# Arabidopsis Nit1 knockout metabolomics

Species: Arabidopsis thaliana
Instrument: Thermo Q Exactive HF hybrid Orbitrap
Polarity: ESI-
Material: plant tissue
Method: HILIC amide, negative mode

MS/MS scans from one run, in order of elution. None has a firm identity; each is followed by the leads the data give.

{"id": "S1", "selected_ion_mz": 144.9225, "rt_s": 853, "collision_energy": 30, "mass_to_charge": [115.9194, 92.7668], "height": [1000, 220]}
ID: Reads as inorganic or metal-containing ion. This scan alone may not settle the call.

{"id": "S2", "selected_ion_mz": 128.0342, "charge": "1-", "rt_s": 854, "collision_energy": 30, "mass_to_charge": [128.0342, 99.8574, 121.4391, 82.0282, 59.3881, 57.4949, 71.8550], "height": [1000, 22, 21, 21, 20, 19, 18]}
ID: Ion formula C5H6NO3-; adduct and structure open. This scan alone may not settle the call.

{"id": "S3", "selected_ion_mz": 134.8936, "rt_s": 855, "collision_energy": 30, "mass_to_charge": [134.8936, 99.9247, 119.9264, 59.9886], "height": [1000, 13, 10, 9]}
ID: Reads as inorganic or metal-containing ion. This scan alone may not settle the call.

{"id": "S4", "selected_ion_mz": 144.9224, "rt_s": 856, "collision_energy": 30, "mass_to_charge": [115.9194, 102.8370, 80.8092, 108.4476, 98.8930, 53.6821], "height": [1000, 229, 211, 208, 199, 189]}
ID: Reads as inorganic or metal-containing ion. This scan alone may not settle the call.

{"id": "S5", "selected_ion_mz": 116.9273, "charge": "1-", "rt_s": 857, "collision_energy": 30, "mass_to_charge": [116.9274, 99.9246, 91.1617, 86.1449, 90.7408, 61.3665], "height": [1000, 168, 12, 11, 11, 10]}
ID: Reads as inorganic or metal-containing ion. This scan alone may not settle the call.

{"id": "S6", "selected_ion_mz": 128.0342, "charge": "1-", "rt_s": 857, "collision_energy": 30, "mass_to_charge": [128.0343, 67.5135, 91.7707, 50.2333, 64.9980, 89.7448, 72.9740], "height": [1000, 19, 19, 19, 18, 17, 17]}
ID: Ion formula C5H6NO3-; adduct and structure open. This scan alone may not settle the call.

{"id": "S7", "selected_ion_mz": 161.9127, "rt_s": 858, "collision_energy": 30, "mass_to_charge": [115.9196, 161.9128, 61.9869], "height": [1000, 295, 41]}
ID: Reads as inorganic or metal-containing ion. This scan alone may not settle the call.

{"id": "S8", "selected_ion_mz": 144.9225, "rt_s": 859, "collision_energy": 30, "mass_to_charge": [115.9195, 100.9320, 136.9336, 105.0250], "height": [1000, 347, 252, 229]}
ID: Reads as inorganic or metal-containing ion.

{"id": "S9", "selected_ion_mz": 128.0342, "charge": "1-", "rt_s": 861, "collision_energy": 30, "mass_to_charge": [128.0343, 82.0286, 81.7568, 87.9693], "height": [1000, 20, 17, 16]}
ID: Ion formula C5H6NO3-; adduct and structure open. This scan alone may not settle the call.

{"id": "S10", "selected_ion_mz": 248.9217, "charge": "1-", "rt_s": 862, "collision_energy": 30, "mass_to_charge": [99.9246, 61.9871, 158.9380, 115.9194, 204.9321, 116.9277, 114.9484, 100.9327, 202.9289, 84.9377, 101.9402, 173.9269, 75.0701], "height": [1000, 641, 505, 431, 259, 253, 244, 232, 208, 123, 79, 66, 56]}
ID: Reads as inorganic or metal-containing ion.

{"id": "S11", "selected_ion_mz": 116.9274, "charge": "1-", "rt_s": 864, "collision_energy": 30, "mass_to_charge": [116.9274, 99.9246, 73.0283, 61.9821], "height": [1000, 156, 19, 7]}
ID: Reads as inorganic or metal-containing ion. This scan alone may not settle the call.

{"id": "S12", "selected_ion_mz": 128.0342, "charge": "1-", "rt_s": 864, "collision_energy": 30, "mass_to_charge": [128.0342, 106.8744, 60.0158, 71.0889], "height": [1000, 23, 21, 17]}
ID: Best ion formula, uncertain: C5H6NO3-. This scan alone may not settle the call.

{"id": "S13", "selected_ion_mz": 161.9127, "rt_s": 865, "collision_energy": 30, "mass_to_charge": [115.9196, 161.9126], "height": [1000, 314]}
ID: Reads as inorganic or metal-containing ion. This scan alone may not settle the call.

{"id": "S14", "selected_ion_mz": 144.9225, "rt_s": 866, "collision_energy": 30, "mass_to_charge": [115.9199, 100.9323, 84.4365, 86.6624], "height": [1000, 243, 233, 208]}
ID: Reads as inorganic or metal-containing ion.

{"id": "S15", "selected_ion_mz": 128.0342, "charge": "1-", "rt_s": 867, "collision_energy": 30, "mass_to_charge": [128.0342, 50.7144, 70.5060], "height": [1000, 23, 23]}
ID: Ion formula C5H6NO3-; adduct and structure open. This scan alone may not settle the call.

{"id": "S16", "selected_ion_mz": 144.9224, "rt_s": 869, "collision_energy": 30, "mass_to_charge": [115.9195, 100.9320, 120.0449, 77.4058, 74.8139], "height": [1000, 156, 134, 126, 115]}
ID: Reads as inorganic or metal-containing ion. This scan alone may not settle the call.

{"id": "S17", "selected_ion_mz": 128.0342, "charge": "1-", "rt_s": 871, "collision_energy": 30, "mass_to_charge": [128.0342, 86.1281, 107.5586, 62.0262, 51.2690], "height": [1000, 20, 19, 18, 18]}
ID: Ion formula C5H6NO3-; adduct and structure open. This scan alone may not settle the call.

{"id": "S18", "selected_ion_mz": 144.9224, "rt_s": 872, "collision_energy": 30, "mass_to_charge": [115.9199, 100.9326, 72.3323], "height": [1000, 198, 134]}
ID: Reads as inorganic or metal-containing ion.

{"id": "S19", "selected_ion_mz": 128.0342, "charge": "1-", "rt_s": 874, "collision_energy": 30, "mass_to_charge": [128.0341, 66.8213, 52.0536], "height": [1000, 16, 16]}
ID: Best ion formula, uncertain: C5H6NO3-. This scan alone may not settle the call.

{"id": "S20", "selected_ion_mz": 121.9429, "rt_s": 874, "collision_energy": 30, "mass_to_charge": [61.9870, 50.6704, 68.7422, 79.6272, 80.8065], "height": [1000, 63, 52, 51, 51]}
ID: Reads as inorganic or metal-containing ion. This scan alone may not settle the call.

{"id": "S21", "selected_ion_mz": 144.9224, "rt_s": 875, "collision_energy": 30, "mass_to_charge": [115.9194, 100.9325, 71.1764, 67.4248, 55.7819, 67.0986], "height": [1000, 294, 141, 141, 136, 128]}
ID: Reads as inorganic or metal-containing ion. This scan alone may not settle the call.

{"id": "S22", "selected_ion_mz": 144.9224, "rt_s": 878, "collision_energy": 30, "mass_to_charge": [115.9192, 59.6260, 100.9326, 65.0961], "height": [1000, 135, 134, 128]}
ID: Reads as inorganic or metal-containing ion. This scan alone may not settle the call.

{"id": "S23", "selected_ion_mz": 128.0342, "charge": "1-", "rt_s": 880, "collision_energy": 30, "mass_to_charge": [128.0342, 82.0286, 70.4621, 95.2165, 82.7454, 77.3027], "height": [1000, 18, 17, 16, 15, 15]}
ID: Ion formula C5H6NO3-; adduct and structure open. This scan alone may not settle the call.

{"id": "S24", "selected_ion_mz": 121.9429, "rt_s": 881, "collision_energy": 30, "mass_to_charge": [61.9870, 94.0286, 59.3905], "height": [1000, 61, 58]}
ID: Reads as inorganic or metal-containing ion. This scan alone may not settle the call.

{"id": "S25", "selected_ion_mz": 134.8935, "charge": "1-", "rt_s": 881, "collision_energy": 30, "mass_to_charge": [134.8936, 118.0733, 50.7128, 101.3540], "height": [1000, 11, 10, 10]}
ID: Reads as inorganic or metal-containing ion. This scan alone may not settle the call.
